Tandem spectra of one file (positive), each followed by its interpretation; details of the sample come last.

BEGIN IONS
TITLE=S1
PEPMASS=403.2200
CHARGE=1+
70.0656 66 C4H8N+
72.0811 32 C4H10N+
84.0447 25 C4H6NO+
84.0810 11 C5H10N+
86.0965 100 C5H12N+
102.0552 33 C4H8NO2+
110.0715 10 C5H8N3+
115.0867 38 C5H11N2O+
129.1027 30 C6H13N2O+
132.1023 13 C6H14NO2+
143.0817 36 C6H11N2O2+
144.0652 10 C6H10NO3+
197.1280 10 C10H17N2O2+
201.0875 12 C8H13N2O4+
214.1203 8
243.1342 28 C11H19N2O4+
END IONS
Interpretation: Tentatively CC(C)CC(NC(=O)C(C)N)C(=O)NC(C)C(=O)NC(CCC(=O)O)C(=O)O or a related isomer (C17H30N4O7, [M+H]+). Class: Polypeptides. Eluted at 51 s.

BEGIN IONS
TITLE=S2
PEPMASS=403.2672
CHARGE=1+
54.9813 5
59.8893 6
70.0655 93 C4H8N+
72.0811 39 C4H10N+
74.0602 10 C3H8NO+
74.0696 7
80.0904 6
84.0447 16 C4H6NO+
84.0807 8 C5H10N+
86.0967 100 C5H12N+
93.9577 7
100.9104 7
102.0551 33 C4H8NO2+
110.0715 9 C5H8N3+
112.0874 8 C5H10N3+
115.0867 38 C5H11N2O+
123.0891 7
129.1022 28 C6H13N2O+
132.1023 14 C6H14NO2+
143.0817 44 C6H11N2O2+
144.0664 10 C6H10NO3+
197.1292 25 C10H17N2O2+
201.0868 9 C8H13N2O4+
241.1300 9 C10H17N4O3+
243.1342 38 C11H19N2O4+
288.2021 6 C12H26N5O3+
403.2688 52 precursor
END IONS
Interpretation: Ion formula probably C17H35N6O5+. This ion alone may not settle the call. Eluted at 56 s.

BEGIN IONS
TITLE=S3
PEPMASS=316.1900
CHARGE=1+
57.8960 3
70.0655 100 C4H8N+
72.0813 6 C4H10N+
84.0810 5 C5H10N+
86.0966 49 C5H12N+
86.8855 3
93.0405 3
120.0810 3
129.1024 13
157.0974 17
185.0926 20
199.1814 16
219.1349 5
279.8705 3
END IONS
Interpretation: Ion formula probably C19H26NO3+. This spectrum alone may not be enough to confirm it. Eluted at 57 s.
Chance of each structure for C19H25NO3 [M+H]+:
  10% O=C(C=CC=CCCCCc1ccc(O)c(O)c1)N1CCCC1 (in silico)
  90% not listed

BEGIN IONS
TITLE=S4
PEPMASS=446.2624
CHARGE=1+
70.0655 9 C4H8N+
72.0811 100 C4H10N+
86.0967 64 C5H12N+
102.9194 7
117.1025 11 C5H13N2O+
130.0498 8 C5H8NO3+
132.1017 8 C6H14NO2+
157.9216 7
186.0171 8
228.1345 17 C10H18N3O3+
257.3040 8
257.7317 8
357.3194 8
434.8589 8
END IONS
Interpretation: C19H36N5O7+; most likely C19H35N5O7 as [M+H]+. No structure assigned. Eluted at 58 s.

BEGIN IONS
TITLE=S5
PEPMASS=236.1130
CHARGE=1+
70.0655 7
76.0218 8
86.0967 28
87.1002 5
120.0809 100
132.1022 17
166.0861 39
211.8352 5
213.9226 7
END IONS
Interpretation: Composition C9H18NO6+; not identified further. This scan alone may not settle the call. Eluted at 59 s.

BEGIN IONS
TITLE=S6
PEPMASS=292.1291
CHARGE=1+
50.9978 2
53.9224 3
60.0449 24 C2H6NO+
70.0654 4 C4H8N+
72.0814 4 C4H10N+
84.0810 6 C5H10N+
85.0165 2
86.0968 11 C5H12N+
109.0613 3
115.0505 11 C4H7N2O2+
129.1026 4 C6H13N2O+
130.0652 5 C9H8N+
132.0811 13 C9H10N+
144.0808 4 C10H10N+
146.0600 14 C9H8NO+
159.0924 5 C10H11N2+
170.0610 3
175.8159 3
188.0707 100 C11H10NO2+
189.0741 5
205.0973 40 C11H13N2O2+
246.1242 14 C13H16N3O2+
292.1290 11 precursor
END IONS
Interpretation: Likely NC(CO)C(=O)NC(Cc1c[nH]c2ccccc12)C(=O)O or a close isomer (C14H17N3O4, [M+H]+). Class: Carboxylic acids and derivatives. Eluted at 59 s.
Chance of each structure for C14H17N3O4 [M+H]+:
  73% NC(CO)C(=O)NC(Cc1c[nH]c2ccccc12)C(=O)O
  27% not listed

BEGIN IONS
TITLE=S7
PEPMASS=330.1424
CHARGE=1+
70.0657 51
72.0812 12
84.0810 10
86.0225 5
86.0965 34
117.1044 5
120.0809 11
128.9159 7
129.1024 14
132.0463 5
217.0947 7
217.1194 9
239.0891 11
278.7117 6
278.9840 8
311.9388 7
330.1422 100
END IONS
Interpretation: Low-mass fragments fit 129.1024 C6H13N2O+, 120.0809 C8H10N+, 86.0965 C5H12N+, 84.0810 C5H10N+, 72.0812 C4H10N+, 70.0657 C4H8N+. Often a marker: 120.0809 (phenylalanine immonium), 86.0965 (leucine or isoleucine immonium), 84.0810 (lysine or pipecolate immonium); isomers are possible. Formula candidates: C10H25N3O7P+ (score 0.08, explains 61%). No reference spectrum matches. Eluted at 60 s.

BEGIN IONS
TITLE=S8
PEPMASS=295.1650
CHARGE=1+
70.0655 4
84.0447 4
84.0810 3
86.0966 100 C5H12N+
120.0810 10 C8H10N+
136.0759 34 C8H10NO+
165.0549 5 C9H9O3+
166.0864 6 C9H12NO2+
182.0815 8 C9H12NO3+
231.1132 3
295.1649 3 precursor
END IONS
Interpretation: Tentatively H-Leu-Tyr-OH, CC(C)CC(N)C(=O)NC(Cc1ccc(O)cc1)C(=O)O or a related isomer (C15H22N2O4, [M+H]+). Class: Carboxylic acids and derivatives. Eluted at 64 s.
Chance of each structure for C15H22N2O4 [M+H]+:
  63% H-Leu-Tyr-OH, CC(C)CC(N)C(=O)NC(Cc1ccc(O)cc1)C(=O)O
  11% Ile-Tyr, CCC(C)C(N)C(=O)NC(Cc1ccc(O)cc1)C(=O)O
  26% not listed

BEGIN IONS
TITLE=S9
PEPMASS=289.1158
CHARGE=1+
60.0562 7
70.0655 13 C4H8N+
72.0810 7 C4H10N+
84.0811 10 C5H10N+
86.0965 57 C5H12N+
90.9768 13
104.0704 9 C4H10NO2+
105.8786 6
141.0443 7 C9H5N2+
157.1338 11
175.1191 12
191.9716 10
211.2696 7
222.9942 6
289.1164 100 precursor
END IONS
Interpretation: C13H18N2NaO4+; most likely C13H18N2O4 as [M+Na]+. No structure assigned. Class: Carboxylic acids and derivatives. This scan alone may not settle the call. Eluted at 64 s.
Chance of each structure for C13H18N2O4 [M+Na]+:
  12% COC(=O)C(Cc1ccccc1)NC(=O)C(N)CO (in silico)
  88% not listed

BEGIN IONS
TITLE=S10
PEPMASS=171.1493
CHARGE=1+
55.0547 3
72.0447 67 C3H6NO+
72.0812 13 C4H10N+
83.0857 15 C6H11+
86.0965 6 C5H12N+
89.0711 95 C3H9N2O+
92.0495 3
93.0574 2
107.9504 3
125.9614 2
130.9667 10
143.1178 3
148.9770 18
171.1495 100 precursor
END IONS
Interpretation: C9H19N2O+; most likely C9H18N2O as [M+H]+. No structure assigned. Eluted at 64 s.
Chance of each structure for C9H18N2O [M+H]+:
  27% 3-Cyclohexyl-1,1-dimethylurea, CN(C)C(=O)NC1CCCCC1
  73% not listed

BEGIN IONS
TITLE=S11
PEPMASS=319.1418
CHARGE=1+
70.0656 14 C4H8N+
72.0811 7 C4H10N+
84.0810 15 C5H10N+
86.0966 36 C5H12N+
90.9254 7
120.0810 36 C8H10N+
129.1023 17 C6H13N2O+
130.0655 46 C9H8N+
136.0758 8 C8H10NO+
146.0599 23 C9H8NO+
171.0922 9 C11H11N2+
188.0707 100 C11H10NO2+
205.0971 8 C11H13N2O2+
227.0309 8
243.0767 30 C13H11N2O3+
260.1020 10
284.1014 11
285.0880 28
293.8039 9
302.1137 16 C15H16N3O4+
END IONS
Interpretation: Likely Asn-Trp, NC(=O)CC(N)C(=O)NC(Cc1c[nH]c2ccccc12)C(=O)O or a close isomer (C15H18N4O4, [M+H]+). Class: Carboxylic acids and derivatives. Eluted at 65 s.
Chance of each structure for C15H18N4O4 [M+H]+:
  73% Asn-Trp, NC(=O)CC(N)C(=O)NC(Cc1c[nH]c2ccccc12)C(=O)O
  27% not listed

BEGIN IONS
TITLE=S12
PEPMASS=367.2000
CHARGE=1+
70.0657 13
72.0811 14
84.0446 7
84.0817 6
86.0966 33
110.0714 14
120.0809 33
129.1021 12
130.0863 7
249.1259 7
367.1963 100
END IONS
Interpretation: Low-mass fragments fit 130.0863 C6H12NO2+, 129.1021 C6H13N2O+, 120.0809 C8H10N+, 110.0714 C5H8N3+, 86.0966 C5H12N+, 84.0446 C4H6NO+, 72.0811 C4H10N+, 70.0657 C4H8N+. Often a marker: 120.0809 (phenylalanine immonium), 110.0714 (histidine immonium), 86.0966 (leucine or isoleucine immonium); isomers are possible. No formula scored well. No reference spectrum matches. Eluted at 68 s.

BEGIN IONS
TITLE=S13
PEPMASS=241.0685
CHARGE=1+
159.0655 35 C7H11O4+
181.0475 100 C7H10NaO4+
195.2176 3
241.0687 76 precursor
END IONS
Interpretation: Likely triacetin, CC(=O)OCC(COC(C)=O)OC(C)=O or a close isomer (C9H14O6, [M+Na]+). Eluted at 70 s.
Chance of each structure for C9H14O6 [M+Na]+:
  44% triacetin, CC(=O)OCC(COC(C)=O)OC(C)=O
  5% dimethyl 3-acetyloxypentanedioate, COC(=O)CC(CC(=O)OC)OC(C)=O
  51% not listed

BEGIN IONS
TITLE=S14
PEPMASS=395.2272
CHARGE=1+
72.0813 11 C4H10N+
74.0603 8 C3H8NO+
81.9644 7
84.0812 7 C5H10N+
86.0968 38 C5H12N+
101.9325 6
120.0812 13 C8H10N+
129.1022 16 C6H13N2O+
159.0453 7
161.8540 8
270.2461 7
270.2822 8
395.2269 100 precursor
END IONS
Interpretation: C17H32N4NaO5+; most likely C17H32N4O5 as [M+Na]+. No structure assigned. This ion alone may not settle the call. Eluted at 71 s.

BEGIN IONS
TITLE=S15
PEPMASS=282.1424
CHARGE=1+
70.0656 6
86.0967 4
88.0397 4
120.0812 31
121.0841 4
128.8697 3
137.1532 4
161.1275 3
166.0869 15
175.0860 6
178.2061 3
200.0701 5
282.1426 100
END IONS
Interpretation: Low-mass fragments fit 88.0397 C3H6NO2+, 86.0967 C5H12N+, 70.0656 C4H8N+. Often a marker: 70.0656 (proline immonium); isomers are possible. No formula scored well. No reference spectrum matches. Eluted at 75 s.

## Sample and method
Species: Mus musculus
Mass spectrometer: Q Exactive
Method: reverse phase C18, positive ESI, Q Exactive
Extract: methanol-water (1:1)
Dataset: ABX 3D Mouse Plates 1-16
MassIVE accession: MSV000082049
